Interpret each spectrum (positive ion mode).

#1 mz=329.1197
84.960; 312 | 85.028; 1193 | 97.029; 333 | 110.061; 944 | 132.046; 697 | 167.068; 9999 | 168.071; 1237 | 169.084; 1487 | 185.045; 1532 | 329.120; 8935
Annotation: Best ion formula, uncertain: C13H22NaO8+. Confidence 0.73. Observed at 71 s.
Fragment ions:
- 329.120: precursor
- 185.045: C8H9O5+
- 169.084: C7H14NaO3+
- 167.068: C7H12NaO3+
- 85.028: C4H5O2+

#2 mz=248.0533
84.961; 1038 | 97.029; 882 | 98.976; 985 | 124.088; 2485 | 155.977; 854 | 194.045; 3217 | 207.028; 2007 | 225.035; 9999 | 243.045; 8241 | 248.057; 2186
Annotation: Reads as iron adduct ion (FeC9H20O2S+). Confidence 0.71. Observed at 71 s.

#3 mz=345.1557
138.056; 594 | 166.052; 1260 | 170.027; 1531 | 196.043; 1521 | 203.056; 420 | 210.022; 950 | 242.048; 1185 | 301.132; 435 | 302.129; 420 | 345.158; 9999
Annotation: Low-mass fragments fit 138.056 C7H8NO2+. No confident formula. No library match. Observed at 58 s.

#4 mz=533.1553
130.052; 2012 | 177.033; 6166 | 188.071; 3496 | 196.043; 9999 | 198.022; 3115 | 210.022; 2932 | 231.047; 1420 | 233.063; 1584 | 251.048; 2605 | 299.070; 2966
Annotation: C20H29N4O11S+; most likely C20H28N4O11S as [M+H]+. No structure assigned. Class: Carboxylic acids and derivatives. Confidence 0.78. Observed at 66 s.
Fragment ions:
- 299.070: C12H15N2O5S+
- 210.022: C9H8NO3S+
- 198.022: C8H8NO3S+
- 196.043: C9H10NO2S+
- 188.071: C11H10NO2+
- 130.052: C8H6N2+•

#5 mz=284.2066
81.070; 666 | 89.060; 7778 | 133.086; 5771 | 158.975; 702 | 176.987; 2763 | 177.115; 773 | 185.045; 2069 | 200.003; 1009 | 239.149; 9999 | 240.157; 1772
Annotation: C12H30NO6+; most likely C12H26O6 as [M+NH4]+. No structure assigned. Class: Organooxygen compounds. This scan alone may not settle the call. Confidence 0.86. Observed at 58 s.
Possible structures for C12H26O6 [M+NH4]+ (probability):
- 3,6,9,12,15-Pentaoxaheptadecan-1-ol, CCOCCOCCOCCOCCOCCO, p=0.49
- something else, p=0.51
Fragment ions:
- 239.149: C10H23O6+ loss of C2H7N
- 133.086: C6H13O3+
- 89.060: C4H9O2+
- 81.070: C6H9+

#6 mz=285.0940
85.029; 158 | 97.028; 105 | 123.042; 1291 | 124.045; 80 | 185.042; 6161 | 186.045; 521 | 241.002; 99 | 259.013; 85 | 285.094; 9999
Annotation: Best ion formula, uncertain: C11H18NaO7+. Confidence 0.60. Observed at 73 s.
Possible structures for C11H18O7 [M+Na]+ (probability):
- CC(C)=CC(=O)OC1OC(CO)C(O)C(O)C1O, p=0.12
- CC=C(C)C(=O)OC1OC(CO)C(O)C(O)C1O (in silico), p=0.05
- something else, p=0.83
Fragment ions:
- 285.094: precursor
- 185.042: C6H10NaO5+
- 123.042: C5H8NaO2+

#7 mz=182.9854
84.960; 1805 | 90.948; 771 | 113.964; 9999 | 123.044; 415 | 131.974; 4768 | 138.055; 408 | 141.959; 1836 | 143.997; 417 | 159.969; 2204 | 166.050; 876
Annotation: Reads as inorganic or metal-containing ion. Confidence 0.80. Observed at 66 s.

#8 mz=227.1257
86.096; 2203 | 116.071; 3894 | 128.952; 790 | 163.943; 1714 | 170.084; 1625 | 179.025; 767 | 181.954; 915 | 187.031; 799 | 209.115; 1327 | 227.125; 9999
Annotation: Mass differences fit H2O to 209.115. Low-mass fragments fit 86.096 C5H12N+. Possible markers: 86.096 (leucine or isoleucine immonium). No confident formula. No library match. Observed at 57 s.

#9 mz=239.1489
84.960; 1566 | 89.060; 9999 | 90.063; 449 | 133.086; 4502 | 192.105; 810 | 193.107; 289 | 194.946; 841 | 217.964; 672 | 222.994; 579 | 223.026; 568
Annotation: Tentatively pentaethylene glycol, OCCOCCOCCOCCOCCO (C10H22O6, [M+H]+). Class: Organooxygen compounds. Confidence 0.52. Observed at 55 s.
Possible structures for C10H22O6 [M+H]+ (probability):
- pentaethylene glycol, OCCOCCOCCOCCOCCO, p=0.52
- something else, p=0.48
Fragment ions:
- 133.086: C6H13O3+
- 89.060: C4H9O2+

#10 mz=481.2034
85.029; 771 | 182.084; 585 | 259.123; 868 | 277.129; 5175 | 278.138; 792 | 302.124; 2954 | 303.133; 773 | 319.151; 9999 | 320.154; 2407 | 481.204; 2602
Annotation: Best ion formula, uncertain: C19H33N2O12+. This scan alone may not settle the call. Confidence 0.64. Observed at 68 s.
Fragment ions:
- 481.204: precursor
- 319.151: C13H23N2O7+
- 303.133: C16H19N2O4+
- 302.124: C13H20NO7+
- 277.129: C12H21O7+
- 259.123: C18H15N2+
- 85.029: C4H5O2+

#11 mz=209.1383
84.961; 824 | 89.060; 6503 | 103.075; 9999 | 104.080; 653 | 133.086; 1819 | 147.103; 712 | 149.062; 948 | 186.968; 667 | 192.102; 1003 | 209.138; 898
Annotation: Tentatively COCCOCCOCCOCCO (C9H20O5, [M+H]+). Class: Organooxygen compounds. Confidence 0.52. Observed at 78 s.
Possible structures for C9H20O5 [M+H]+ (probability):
- COCCOCCOCCOCCO, p=0.52
- something else, p=0.48
Fragment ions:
- 209.138: precursor
- 133.086: C6H13O3+ loss of C3H8O2
- 103.075: C5H11O2+
- 89.060: C4H9O2+

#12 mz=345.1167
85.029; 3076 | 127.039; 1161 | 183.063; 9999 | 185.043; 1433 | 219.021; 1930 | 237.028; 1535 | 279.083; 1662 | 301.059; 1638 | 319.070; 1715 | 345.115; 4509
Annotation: Best ion formula, uncertain: C13H22NaO9+. This scan alone may not settle the call. Confidence 0.72. Observed at 72 s.
Fragment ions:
- 345.115: precursor
- 185.043: C6H10NaO5+
- 183.063: C7H12NaO4+
- 127.039: C6H7O3+
- 85.029: C4H5O2+

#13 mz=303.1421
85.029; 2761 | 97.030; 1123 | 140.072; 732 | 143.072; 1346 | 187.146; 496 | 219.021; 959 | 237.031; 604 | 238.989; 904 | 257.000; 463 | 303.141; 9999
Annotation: Low-mass fragments fit 85.029 C4H5O2+. No confident formula. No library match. Observed at 69 s.

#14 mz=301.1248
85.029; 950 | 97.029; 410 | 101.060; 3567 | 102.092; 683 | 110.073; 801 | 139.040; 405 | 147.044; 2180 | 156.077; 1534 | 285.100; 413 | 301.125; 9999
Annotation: Low-mass fragments fit 101.060 C5H9O2+, 97.029 C5H5O2+, 85.029 C4H5O2+. No confident formula. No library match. Observed at 56 s.

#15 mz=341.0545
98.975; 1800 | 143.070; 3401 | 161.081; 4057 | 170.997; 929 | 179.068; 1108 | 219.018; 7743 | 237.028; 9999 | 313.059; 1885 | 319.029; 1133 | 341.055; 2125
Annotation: Mass differences fit CO to 313.059. Tentative formulas, best first: C11H19O8P2+ (81% of fragment height). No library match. Observed at 74 s.

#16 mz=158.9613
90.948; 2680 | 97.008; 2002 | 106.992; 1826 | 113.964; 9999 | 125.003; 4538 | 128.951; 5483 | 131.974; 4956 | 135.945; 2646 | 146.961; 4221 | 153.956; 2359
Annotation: Reads as inorganic or metal-containing ion. Confidence 0.80. Observed at 77 s.

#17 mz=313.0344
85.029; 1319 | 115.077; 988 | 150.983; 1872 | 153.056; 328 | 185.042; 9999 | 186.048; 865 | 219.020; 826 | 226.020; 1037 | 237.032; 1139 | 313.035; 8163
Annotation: C11H14NaO7S+; most likely C11H14O7S as [M+Na]+. No structure assigned. Confidence 0.89. Observed at 74 s.
Possible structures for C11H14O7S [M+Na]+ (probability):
- O=C(OC1OC(CO)C(O)C(O)C1O)c1cccs1 (in silico), p=0.19
- something else, p=0.81
Fragment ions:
- 313.035: precursor
- 185.042: C6H10NaO5+
- 150.983: C5H4NaO2S+
- 85.029: C4H5O2+

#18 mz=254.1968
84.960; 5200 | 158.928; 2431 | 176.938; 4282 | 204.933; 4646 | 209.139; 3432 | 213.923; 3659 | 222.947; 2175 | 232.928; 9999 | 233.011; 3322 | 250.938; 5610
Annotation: Best ion formula, uncertain: C11H28NO5+. This scan alone may not settle the call. Some main peaks are unassigned, so the spectrum may be mixed. Observed at 77 s.

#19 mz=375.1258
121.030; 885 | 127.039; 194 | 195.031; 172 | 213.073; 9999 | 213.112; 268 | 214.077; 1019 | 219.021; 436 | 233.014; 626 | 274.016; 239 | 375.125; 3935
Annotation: C14H24NaO10+; most likely C14H24O10 as [M+Na]+. No structure assigned. This scan alone may not settle the call. Confidence 0.92. Observed at 75 s.
Fragment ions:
- 375.125: precursor
- 213.073: C8H14NaO5+

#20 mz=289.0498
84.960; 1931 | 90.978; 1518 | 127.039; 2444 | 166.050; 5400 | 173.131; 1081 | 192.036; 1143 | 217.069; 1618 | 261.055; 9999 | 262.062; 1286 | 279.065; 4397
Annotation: Reads as iron adduct ion (FeC14H17O3+). This scan alone may not settle the call. Confidence 0.61. Observed at 65 s.

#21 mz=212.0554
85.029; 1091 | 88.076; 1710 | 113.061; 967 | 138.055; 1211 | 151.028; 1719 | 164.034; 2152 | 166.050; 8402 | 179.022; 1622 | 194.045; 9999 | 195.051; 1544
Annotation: [M+H]+ of C9H9NO5, probably DIMBOA, COc1ccc2c(c1)OC(O)C(=O)N2O. Class: Benzoxazines. Confidence 0.76. Observed at 63 s.
Possible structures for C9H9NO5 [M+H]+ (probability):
- DIMBOA, COc1ccc2c(c1)OC(O)C(=O)N2O, p=0.76
- something else, p=0.24
Fragment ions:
- 194.045: C9H8NO4+ loss of H2O
- 179.022: C8H5NO4+•
- 166.050: C8H8NO3+ loss of CH2O2
- 164.034: C8H6NO3+ loss of CH4O2
- 138.055: C7H8NO2+ loss of C2H2O3
- 85.029: C4H5O2+

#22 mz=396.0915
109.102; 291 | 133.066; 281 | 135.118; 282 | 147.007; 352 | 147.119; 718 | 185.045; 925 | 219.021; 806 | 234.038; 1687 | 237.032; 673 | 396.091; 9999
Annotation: Best ion formula, uncertain: C15H19NNaO10+. This scan alone may not settle the call. Confidence 0.82. Observed at 66 s.
Possible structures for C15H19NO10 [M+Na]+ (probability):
- DIMBOA + O-Hex, COc1ccc2c(c1)OC(OC1OC(CO)C(O)C(O)C1O)C(=O)N2O, p=0.19
- something else, p=0.81
Fragment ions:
- 396.091: precursor
- 234.038: C9H9NNaO5+
- 185.045: C8H9O5+
- 109.102: C8H13+

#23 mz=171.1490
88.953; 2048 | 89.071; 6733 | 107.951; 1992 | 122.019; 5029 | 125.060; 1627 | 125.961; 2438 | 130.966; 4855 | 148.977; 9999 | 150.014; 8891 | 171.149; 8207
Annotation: Best ion formula, uncertain: C9H19N2O+. This scan alone may not settle the call. Some main peaks are unassigned, so the spectrum may be mixed. Observed at 78 s.

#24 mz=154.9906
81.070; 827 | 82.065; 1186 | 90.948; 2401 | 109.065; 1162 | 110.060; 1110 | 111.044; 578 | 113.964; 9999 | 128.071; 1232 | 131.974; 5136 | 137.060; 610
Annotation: Reads as inorganic or metal-containing ion. Confidence 0.80. Observed at 59 s.

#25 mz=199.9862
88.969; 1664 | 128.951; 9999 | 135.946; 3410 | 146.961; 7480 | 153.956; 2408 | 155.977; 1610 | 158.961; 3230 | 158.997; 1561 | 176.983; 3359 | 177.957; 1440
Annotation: Reads as inorganic or metal-containing ion. Confidence 0.80. Observed at 63 s.

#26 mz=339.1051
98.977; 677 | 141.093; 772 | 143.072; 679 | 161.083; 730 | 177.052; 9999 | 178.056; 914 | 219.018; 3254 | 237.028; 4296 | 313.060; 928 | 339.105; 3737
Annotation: C14H20NaO8+; most likely C14H20O8 as [M+Na]+. No structure assigned. This scan alone may not settle the call. Confidence 0.92. Observed at 67 s.
Fragment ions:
- 339.105: precursor
- 177.052: C8H10NaO3+

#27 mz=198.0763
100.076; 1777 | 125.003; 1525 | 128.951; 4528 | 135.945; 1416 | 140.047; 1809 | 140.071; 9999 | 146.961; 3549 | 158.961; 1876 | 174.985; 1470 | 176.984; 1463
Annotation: Best ion formula, uncertain: C9H12NO4+. This scan alone may not settle the call. Some main peaks are unassigned, so the spectrum may be mixed. Observed at 57 s.

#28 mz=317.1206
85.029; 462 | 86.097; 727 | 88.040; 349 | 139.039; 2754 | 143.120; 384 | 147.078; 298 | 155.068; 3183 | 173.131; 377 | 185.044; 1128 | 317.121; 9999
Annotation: Mass differences fit C6H10O5 to 155.068. Low-mass fragments fit 139.039 C7H7O3+, 88.040 C3H6NO2+, 86.097 C5H12N+, 85.029 C4H5O2+. Possible markers: 86.097 (leucine or isoleucine immonium). No confident formula. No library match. Observed at 54 s.

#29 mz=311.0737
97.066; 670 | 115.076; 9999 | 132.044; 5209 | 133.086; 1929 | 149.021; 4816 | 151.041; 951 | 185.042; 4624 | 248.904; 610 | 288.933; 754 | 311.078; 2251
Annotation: C12H16NaO8+; most likely C12H16O8 as [M+Na]+. No structure assigned. Confidence 0.83. Observed at 65 s.
Fragment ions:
- 185.042: C6H10NaO5+
- 149.021: C6H6NaO3+
- 133.086: C6H13O3+
- 115.076: C6H11O2+
- 97.066: C6H9O+

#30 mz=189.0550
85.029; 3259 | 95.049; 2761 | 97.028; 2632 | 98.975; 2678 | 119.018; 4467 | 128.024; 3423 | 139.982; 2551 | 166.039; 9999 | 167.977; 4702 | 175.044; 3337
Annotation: Low-mass fragments fit 97.028 C5H5O2+, 95.049 C6H7O+. No confident formula. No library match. Observed at 76 s.

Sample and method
Organism or sample type: Zea mays with Bacillus subtilis
Instrument: Q-Exactive
Preparation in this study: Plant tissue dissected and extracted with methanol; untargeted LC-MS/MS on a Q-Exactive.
Extract: methanol
Material: corn plant tissue
Treatment: Bacillus subtilis inoculation
Title: Corn-Bacillus Interaction V
